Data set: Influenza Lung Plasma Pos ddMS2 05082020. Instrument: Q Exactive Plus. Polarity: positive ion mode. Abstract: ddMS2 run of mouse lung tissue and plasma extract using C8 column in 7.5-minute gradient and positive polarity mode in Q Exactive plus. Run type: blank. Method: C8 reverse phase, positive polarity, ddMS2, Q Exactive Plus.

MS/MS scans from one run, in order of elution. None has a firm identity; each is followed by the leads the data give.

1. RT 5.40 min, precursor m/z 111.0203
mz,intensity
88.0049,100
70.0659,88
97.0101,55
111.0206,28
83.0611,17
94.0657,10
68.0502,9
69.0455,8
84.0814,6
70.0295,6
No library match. No formula scored well.

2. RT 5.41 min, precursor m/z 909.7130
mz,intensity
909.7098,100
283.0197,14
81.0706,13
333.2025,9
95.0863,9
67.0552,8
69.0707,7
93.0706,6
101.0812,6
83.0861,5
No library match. No formula scored well. Fragments with one fitting formula: 95.0863 C7H11+, 93.0706 C7H9+, 83.0861 C6H11+, 81.0706 C6H9+, 69.0707 C5H9+, 67.0552 C5H7+.

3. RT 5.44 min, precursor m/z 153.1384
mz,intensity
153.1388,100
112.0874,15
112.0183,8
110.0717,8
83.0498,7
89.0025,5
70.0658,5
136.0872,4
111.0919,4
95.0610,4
Tentative composition C9H17N2+. This scan alone may not settle the call.

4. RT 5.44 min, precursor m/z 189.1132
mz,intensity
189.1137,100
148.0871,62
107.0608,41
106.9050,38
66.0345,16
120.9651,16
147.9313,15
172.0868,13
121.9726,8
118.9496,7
Ion formula C10H13N4+; adduct and structure open. This scan alone may not settle the call.
Annotated peaks: 189.1137 = C10H13N4+ (precursor); 172.0868 = C10H10N3+ (loss of NH3); 148.0871 = C8H10N3+ (loss of C2H3N); 107.0608 = C6H7N2+ (loss of C4H6N2); 66.0345 = C4H4N+

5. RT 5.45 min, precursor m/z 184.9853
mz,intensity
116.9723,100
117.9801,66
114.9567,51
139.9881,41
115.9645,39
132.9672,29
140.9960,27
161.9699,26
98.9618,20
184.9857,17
Likely inorganic or metal-containing ion.

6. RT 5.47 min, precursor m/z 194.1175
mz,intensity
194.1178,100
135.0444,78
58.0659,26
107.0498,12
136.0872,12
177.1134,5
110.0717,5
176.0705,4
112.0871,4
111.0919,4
Likely formula C11H15NO2 ([M+H]+, ion C11H16NO2+). This scan alone may not settle the call.
Annotated peaks: 194.1178 = C11H16NO2+ (precursor); 135.0444 = C8H7O2+ (loss of C3H9N); 107.0498 = C7H7O+ (loss of C4H9NO); 58.0659 = C3H8N+

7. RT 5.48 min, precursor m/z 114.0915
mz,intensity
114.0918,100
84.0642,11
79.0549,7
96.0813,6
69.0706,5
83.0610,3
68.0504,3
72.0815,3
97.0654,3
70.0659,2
Ion formula C6H12NO+; adduct and structure open.
Annotated peaks: 114.0918 = C6H12NO+ (precursor); 97.0654 = C6H9O+ (loss of NH3); 96.0813 = C6H10N+ (loss of H2O); 79.0549 = C6H7+ (loss of H2O + NH3); 72.0815 = C4H10N+ (loss of C2H2O); 70.0659 = C4H8N+ (loss of C2H4O); 69.0706 = C5H9+ (loss of CH3NO); 68.0504 = C4H6N+ (loss of C2H6O)

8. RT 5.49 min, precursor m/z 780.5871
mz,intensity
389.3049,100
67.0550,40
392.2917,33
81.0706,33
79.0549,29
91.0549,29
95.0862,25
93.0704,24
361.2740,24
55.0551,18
Ion formula C45H83NO7P+; adduct and structure open. Class: Glycerophospholipids.
Annotated peaks: 361.2740 = C23H37O3+; 95.0862 = C7H11+; 93.0704 = C7H9+; 91.0549 = C7H7+; 81.0706 = C6H9+; 79.0549 = C6H7+; 67.0550 = C5H7+; 55.0551 = C4H7+

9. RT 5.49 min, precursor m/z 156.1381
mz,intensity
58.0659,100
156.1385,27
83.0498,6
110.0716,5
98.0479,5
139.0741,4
Likely Triacetonamine, CC1(C)CC(=O)CC(C)(C)N1 (C9H17NO, [M+H]+). Class: Piperidines.
Structure candidates for C9H17NO [M+H]+, most likely first: Triacetonamine, CC1(C)CC(=O)CC(C)(C)N1 86%; other 14%
Annotated peaks: 156.1385 = C9H18NO+ (precursor); 83.0498 = C5H7O+ (loss of C4H11N); 58.0659 = C3H8N+ (loss of C6H10O)

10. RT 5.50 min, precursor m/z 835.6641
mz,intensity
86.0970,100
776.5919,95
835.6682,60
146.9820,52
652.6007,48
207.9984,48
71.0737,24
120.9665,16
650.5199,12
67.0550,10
Likely formula C47H93N2O6P ([M+Na]+, ion C47H93N2NaO6P+). Class: Sphingolipids.
Annotated peaks: 835.6682 = C47H93N2NaO6P+ (precursor); 652.6007 = C42H79NNaO2+; 207.9984 = C3H8NNaO6P+; 146.9820 = C2H5NaO4P+; 86.0970 = C5H12N+; 67.0550 = C5H7+

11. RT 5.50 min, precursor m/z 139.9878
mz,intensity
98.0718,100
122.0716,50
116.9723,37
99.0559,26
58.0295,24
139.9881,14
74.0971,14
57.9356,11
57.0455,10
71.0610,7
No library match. No formula scored well.

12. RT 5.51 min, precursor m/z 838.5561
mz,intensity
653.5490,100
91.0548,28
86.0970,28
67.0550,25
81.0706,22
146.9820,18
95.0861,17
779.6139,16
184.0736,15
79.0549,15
Tentative composition C46H81NO10P+. Class: Glycerophospholipids.
Annotated peaks: 184.0736 = C5H15NO4P+; 95.0861 = C7H11+; 91.0548 = C7H7+; 86.0970 = C5H12N+; 81.0706 = C6H9+; 79.0549 = C6H7+; 67.0550 = C5H7+

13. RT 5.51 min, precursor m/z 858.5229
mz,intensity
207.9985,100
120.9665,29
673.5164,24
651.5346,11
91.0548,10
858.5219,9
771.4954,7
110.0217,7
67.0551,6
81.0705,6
Probably PS 40:6, C46H78NO10P, as [M+Na]+. This ion alone may not settle the call.
Annotated peaks: 858.5219 = C46H78NNaO10P+ (precursor); 771.4954 = C43H73NaO8P+ (loss of C3H5NO2); 207.9985 = C3H8NNaO6P+; 110.0217 = C3H5NNaO2+; 91.0548 = C7H7+; 81.0705 = C6H9+; 67.0551 = C5H7+

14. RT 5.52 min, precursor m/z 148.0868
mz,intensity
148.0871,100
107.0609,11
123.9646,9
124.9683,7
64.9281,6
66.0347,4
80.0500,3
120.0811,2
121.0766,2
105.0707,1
Ion formula C8H10N3+; adduct and structure open.

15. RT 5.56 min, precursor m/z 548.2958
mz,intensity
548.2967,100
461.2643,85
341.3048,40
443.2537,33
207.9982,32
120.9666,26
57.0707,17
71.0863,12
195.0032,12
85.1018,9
Ion formula C24H48NNaO9P+; adduct and structure open.

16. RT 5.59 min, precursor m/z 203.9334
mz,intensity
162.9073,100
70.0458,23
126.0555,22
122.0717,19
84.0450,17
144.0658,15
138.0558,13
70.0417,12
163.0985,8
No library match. No formula scored well.

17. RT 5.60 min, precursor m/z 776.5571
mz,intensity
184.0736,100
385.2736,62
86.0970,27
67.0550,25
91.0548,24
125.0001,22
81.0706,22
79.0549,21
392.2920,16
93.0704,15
Tentative composition C45H79NO7P+. Class: Glycerophospholipids.
Annotated peaks: 385.2736 = C18H42O6P+; 184.0736 = C5H15NO4P+; 125.0001 = C2H6O4P+; 93.0704 = C7H9+; 91.0548 = C7H7+; 86.0970 = C5H12N+; 81.0706 = C6H9+; 79.0549 = C6H7+; 67.0550 = C5H7+

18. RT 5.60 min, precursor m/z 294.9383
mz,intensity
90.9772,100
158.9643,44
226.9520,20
Likely inorganic or metal-containing ion.

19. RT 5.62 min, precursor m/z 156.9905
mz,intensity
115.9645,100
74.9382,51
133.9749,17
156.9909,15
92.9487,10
Likely inorganic or metal-containing ion.

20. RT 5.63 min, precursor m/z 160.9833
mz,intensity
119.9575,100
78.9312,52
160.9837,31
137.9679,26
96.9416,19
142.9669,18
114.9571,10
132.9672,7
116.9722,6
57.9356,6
Likely inorganic or metal-containing ion.

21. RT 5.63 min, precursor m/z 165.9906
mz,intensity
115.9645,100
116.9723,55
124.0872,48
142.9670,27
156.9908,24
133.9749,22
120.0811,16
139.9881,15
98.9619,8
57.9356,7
Likely inorganic or metal-containing ion.

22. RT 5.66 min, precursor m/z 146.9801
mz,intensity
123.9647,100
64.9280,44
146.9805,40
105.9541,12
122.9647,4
Likely inorganic or metal-containing ion.

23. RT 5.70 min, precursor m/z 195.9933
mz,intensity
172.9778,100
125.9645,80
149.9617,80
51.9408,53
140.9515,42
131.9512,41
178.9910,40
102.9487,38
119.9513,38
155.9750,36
Likely inorganic or metal-containing ion.

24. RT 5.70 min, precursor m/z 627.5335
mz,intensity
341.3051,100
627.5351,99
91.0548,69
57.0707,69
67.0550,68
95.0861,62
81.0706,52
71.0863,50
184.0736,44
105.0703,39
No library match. No formula scored well. Fragments with one fitting formula: 105.0703 C8H9+, 95.0861 C7H11+, 91.0548 C7H7+, 81.0706 C6H9+, 71.0863 C5H11+, 67.0550 C5H7+, 57.0707 C4H9+. Possible markers: 91.0548 (benzyl or tropylium).

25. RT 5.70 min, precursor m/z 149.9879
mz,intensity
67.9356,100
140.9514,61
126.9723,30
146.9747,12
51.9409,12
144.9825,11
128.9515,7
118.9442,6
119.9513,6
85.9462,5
Likely inorganic or metal-containing ion.

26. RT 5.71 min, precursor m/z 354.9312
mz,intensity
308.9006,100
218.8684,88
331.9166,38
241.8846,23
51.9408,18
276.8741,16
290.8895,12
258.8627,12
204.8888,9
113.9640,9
Likely inorganic or metal-containing ion.

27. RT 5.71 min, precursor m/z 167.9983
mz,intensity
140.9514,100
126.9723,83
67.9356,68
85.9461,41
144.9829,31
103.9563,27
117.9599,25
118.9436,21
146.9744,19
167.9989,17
Likely inorganic or metal-containing ion.

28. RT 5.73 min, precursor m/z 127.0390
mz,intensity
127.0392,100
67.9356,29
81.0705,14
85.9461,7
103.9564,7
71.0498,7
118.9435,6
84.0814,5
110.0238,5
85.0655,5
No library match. No formula scored well. Fragments with one fitting formula: 71.0498 C4H7O+.

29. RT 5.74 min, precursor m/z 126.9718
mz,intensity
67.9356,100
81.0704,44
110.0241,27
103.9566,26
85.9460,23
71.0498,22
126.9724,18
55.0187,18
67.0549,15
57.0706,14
Probably not a sample metabolite as such: chromium adduct ion, CrC2H5NO2+.

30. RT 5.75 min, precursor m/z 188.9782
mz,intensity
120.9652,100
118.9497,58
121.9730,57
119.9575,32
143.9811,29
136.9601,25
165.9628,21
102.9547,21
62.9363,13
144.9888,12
Likely inorganic or metal-containing ion.
